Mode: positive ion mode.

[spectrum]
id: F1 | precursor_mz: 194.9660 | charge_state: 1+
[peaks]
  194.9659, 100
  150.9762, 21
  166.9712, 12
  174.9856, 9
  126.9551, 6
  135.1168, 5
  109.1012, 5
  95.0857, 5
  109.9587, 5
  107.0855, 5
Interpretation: Neutral losses: CO to 166.9712, CO2 to 150.9762. No confident formula. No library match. Retention time: 401 s.

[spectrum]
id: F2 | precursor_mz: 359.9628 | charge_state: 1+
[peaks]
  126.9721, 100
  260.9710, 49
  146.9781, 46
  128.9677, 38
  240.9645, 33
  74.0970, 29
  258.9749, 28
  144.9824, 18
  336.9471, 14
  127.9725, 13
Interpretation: Likely inorganic or metal-containing ion. Retention time: 402 s.

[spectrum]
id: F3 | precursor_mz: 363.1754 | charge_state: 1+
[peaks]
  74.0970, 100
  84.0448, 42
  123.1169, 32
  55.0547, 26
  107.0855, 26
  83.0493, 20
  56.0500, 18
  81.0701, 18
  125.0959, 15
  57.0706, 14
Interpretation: Low-mass fragments fit 125.0959 C8H13O+, 123.1169 C9H15+, 107.0855 C8H11+, 84.0448 C4H6NO+, 83.0493 C5H7O+, 81.0701 C6H9+, 74.0970 C4H12N+, 56.0500 C3H6N+, 55.0547 C4H7+. Possible markers: 84.0448 (glutamate or glutamine fragment). Candidate ion formulas, none certain: C15H27N2O8+, score 0.29. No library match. Retention time: 402 s.

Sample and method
Source given for the study: environmental samples
Mass spectrometer: Q Exactive HF
Study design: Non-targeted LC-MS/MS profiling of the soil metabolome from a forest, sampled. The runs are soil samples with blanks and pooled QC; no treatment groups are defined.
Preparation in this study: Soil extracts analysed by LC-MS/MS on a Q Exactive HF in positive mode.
Method: positive mode LC-MS/MS, Q Exactive HF
Setting: forest
Material: forest soil
Study: Tuebingen Forest Soil Meta-Metabolome
